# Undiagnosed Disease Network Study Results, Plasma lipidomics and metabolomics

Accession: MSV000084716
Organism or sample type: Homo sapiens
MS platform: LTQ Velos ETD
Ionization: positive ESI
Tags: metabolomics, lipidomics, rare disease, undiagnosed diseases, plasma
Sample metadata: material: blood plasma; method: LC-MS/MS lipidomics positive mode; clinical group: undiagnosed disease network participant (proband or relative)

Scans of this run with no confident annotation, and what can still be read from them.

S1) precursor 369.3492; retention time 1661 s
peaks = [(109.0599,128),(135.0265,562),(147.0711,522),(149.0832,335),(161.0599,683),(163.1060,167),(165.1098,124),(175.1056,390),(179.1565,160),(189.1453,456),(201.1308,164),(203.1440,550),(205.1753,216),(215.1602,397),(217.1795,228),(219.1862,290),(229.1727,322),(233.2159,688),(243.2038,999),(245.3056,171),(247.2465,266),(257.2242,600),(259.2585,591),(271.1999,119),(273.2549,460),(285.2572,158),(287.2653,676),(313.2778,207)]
The ion is C27H45+. This scan alone may not settle the call. Much of the strong signal is not assigned to this ion.

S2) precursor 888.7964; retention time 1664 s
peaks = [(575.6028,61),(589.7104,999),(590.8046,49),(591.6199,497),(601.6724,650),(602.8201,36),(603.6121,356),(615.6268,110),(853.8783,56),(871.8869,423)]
Ion formula probably C56H106NO6+.

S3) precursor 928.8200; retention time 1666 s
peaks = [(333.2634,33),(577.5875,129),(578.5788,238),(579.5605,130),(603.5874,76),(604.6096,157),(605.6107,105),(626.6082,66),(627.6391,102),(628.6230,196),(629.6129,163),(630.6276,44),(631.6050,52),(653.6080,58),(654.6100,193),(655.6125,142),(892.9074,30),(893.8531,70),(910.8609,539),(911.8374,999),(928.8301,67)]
The ion is C59H108NO6+. The selected precursor is its M+2 isotope peak.

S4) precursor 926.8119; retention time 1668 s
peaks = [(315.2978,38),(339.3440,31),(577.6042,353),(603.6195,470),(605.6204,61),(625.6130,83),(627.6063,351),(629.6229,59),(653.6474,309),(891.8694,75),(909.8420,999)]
Ion formula probably C59H108NO6+.

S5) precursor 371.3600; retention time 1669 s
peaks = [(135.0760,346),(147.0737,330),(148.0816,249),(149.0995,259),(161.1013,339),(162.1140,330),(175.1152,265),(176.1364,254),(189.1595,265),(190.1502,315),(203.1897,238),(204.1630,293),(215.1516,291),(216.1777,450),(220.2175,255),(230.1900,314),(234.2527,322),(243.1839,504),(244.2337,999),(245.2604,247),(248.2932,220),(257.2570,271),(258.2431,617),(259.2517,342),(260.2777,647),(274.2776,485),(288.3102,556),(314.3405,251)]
No confident formula. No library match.

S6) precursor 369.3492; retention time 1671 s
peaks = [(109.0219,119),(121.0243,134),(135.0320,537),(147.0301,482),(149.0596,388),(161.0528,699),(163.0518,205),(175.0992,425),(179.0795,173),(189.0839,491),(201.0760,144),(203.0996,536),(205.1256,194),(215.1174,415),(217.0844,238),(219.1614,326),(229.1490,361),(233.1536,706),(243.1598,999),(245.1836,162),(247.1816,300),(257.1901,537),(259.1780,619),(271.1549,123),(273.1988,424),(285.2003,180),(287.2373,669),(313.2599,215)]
The ion is C27H45+. This scan alone may not settle the call. Much of the strong signal is not assigned to this ion.

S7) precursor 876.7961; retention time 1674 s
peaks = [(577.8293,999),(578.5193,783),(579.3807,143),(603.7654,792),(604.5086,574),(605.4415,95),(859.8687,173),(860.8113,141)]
Ion formula probably C55H106NO6+.

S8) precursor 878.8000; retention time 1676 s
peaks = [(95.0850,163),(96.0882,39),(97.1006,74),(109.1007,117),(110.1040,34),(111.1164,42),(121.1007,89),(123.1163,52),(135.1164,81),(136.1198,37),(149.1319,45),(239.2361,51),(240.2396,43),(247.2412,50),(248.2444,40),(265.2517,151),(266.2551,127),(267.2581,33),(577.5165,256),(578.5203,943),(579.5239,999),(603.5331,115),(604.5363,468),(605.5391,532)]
Low-mass fragments fit 135.1164 C10H15+, 123.1163 C9H15+, 121.1007 C9H13+, 109.1007 C8H13+, 97.1006 C7H13+, 95.0850 C7H11+. No confident formula. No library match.

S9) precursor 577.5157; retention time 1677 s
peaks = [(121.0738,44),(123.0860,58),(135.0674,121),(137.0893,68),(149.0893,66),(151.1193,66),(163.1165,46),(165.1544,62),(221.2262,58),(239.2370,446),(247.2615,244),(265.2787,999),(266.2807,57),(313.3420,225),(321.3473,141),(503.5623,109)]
Ion formula probably C37H69O4+.

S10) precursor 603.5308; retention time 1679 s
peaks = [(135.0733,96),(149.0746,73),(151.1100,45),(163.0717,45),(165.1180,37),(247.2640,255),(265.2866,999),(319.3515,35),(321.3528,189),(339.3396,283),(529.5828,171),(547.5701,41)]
Ion formula probably C39H71O4+. This scan alone may not settle the call.

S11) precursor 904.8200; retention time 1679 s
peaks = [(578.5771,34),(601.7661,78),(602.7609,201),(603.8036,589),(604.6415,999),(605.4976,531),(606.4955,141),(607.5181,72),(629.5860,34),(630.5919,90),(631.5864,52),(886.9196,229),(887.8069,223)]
Ion formula probably C57H108NO6+. The selected precursor is its M+2 isotope peak.

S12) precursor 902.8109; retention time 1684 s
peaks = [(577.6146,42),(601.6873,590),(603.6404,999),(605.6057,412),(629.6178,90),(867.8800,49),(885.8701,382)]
Ion formula probably C57H108NO6+. This scan alone may not settle the call.

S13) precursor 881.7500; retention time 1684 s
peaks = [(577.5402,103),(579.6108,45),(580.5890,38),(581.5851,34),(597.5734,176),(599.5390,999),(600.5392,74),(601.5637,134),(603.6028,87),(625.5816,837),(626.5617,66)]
The ion is C55H102NaO6+. This scan alone may not settle the call.

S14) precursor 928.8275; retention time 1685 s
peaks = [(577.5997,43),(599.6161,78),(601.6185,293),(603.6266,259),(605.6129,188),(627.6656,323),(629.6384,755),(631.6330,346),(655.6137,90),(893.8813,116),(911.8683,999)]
Ion formula probably C59H110NO6+. This scan alone may not settle the call.

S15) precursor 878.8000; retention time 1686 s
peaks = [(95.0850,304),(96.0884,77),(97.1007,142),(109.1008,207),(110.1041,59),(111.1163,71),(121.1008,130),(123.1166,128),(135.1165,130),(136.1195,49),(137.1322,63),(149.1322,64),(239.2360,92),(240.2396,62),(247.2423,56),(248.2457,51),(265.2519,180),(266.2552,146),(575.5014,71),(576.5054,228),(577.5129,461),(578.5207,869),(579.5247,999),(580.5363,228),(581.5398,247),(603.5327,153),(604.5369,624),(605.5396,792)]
Ion formula probably C55H106NO6+. The selected precursor is its M+2 isotope peak.

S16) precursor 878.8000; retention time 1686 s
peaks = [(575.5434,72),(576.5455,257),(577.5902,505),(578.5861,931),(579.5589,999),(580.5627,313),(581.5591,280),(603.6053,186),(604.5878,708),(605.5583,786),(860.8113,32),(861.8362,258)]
Ion formula probably C55H106NO6+. The selected precursor is its M+2 isotope peak.

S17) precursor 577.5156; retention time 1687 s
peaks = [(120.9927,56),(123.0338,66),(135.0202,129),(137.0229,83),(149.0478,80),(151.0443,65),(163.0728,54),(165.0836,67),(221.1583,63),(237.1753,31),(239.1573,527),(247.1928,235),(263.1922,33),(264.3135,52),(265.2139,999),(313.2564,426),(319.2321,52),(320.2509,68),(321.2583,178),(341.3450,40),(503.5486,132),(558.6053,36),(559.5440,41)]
Ion formula probably C37H69O4+.

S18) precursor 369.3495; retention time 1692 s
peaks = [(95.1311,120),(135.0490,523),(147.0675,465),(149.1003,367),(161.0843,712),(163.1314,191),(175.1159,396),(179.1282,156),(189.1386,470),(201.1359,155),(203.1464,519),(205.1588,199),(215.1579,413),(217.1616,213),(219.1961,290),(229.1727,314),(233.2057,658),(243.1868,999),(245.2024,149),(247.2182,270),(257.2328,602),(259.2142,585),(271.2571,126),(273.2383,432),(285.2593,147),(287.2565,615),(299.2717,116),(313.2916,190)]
The ion is C27H45+. This scan alone may not settle the call. Much of the strong signal is not assigned to this ion.

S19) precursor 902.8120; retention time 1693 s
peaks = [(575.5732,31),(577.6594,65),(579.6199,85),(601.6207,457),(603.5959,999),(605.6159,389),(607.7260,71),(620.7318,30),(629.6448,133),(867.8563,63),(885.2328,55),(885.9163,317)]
The ion is C57H108NO6+.
